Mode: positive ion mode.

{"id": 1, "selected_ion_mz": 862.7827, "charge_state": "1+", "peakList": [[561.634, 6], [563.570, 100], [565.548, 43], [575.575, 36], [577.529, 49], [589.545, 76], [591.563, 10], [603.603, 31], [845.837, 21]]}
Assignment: Best ion formula, uncertain: C54H104NO6+. tR 28.1 min.

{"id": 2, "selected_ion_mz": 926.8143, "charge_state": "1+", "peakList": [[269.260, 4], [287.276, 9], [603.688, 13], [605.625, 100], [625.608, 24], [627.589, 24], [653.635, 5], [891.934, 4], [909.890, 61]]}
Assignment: Ion formula C59H108NO6+; adduct and structure open. This scan alone may not settle the call. tR 28.1 min.

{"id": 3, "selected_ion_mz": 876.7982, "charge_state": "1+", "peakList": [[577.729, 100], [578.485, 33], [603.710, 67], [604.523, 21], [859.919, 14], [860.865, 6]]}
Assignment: Ion formula C55H106NO6+; adduct and structure open. This scan alone may not settle the call. tR 28.1 min.

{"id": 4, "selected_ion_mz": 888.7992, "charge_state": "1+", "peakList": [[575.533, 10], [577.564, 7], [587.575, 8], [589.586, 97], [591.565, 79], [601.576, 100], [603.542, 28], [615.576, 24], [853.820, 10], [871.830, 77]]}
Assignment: Best ion formula, uncertain: C56H106NO6+. Some main peaks are unassigned, so the spectrum may be mixed. tR 28.1 min.

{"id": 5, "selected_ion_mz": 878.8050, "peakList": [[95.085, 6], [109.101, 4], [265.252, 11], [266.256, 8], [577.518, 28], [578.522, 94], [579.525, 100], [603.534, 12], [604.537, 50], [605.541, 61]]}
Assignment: Ion formula C55H106NO6+; adduct and structure open. The selected precursor is its M+2 isotope peak. tR 28.2 min.

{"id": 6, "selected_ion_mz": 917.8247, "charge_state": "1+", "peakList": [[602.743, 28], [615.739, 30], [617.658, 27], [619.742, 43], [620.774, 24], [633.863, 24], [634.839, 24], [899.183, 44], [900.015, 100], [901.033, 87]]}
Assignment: Best ion formula, uncertain: C57H109N2O6+. Another ion of the same compound would help confirm this. tR 28.2 min.

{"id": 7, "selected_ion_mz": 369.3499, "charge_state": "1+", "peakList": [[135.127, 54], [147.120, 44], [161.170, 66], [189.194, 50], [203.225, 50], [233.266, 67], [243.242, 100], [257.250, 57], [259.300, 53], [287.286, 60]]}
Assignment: Best ion formula, uncertain: C27H45+. This scan alone may not settle the call. Some main peaks are unassigned, so the spectrum may be mixed. tR 28.3 min.

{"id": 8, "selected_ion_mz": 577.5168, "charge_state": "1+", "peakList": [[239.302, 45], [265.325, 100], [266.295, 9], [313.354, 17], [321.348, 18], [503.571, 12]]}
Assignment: Ion formula C37H69O4+; adduct and structure open. This scan alone may not settle the call. tR 28.2 min.

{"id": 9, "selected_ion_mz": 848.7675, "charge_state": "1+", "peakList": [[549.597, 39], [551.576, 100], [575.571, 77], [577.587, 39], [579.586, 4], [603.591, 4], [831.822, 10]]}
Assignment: Likely formula C53H98O6 ([M+NH4]+, ion C53H102NO6+). Likely class: Glycerolipids. This scan alone may not settle the call. Estimated probability 0.91. tR 28.0 min.
Peak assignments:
551.576 C37H75O2+
549.597 C38H77O+

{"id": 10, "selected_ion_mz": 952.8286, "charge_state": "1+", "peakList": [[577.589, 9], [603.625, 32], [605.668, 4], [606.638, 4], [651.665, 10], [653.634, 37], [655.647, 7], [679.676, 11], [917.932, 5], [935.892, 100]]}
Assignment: Best ion formula, uncertain: C61H110NO6+. This scan alone may not settle the call. Some main peaks are unassigned, so the spectrum may be mixed. tR 28.0 min.

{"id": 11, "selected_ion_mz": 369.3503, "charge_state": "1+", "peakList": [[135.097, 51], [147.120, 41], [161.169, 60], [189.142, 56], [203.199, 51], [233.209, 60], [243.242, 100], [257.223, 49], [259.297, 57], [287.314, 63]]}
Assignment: Best ion formula, uncertain: C27H45+. This scan alone may not settle the call. Some main peaks are unassigned, so the spectrum may be mixed. tR 28.1 min.

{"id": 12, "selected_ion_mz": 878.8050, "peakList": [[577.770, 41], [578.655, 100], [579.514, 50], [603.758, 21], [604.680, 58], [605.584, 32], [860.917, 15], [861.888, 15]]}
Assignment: Best ion formula, uncertain: C55H106NO6+. The selected precursor is its M+2 isotope peak. tR 28.2 min.

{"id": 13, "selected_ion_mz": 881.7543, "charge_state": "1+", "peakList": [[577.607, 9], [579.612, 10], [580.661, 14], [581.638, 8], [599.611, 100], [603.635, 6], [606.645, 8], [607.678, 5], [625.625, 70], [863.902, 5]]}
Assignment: Likely formula C55H102O6 ([M+Na]+, ion C55H102NaO6+). Likely class: Glycerolipids. This scan alone may not settle the call. Estimated probability 0.90. tR 28.2 min.

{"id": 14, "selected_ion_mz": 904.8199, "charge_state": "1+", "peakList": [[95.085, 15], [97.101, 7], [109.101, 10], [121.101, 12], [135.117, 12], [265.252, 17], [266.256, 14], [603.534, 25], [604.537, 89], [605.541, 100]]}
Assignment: Ion formula C57H108NO6+; adduct and structure open. The selected precursor is its M+2 isotope peak. tR 28.2 min.

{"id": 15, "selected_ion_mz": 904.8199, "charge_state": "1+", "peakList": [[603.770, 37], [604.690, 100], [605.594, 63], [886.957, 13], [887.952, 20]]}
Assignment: Best ion formula, uncertain: C57H108NO6+. The selected precursor is its M+2 isotope peak. tR 28.2 min.

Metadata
MS platform: LTQ Velos ETD
Run type: pooled QC
Method: LC-MS/MS lipidomics positive mode
Study: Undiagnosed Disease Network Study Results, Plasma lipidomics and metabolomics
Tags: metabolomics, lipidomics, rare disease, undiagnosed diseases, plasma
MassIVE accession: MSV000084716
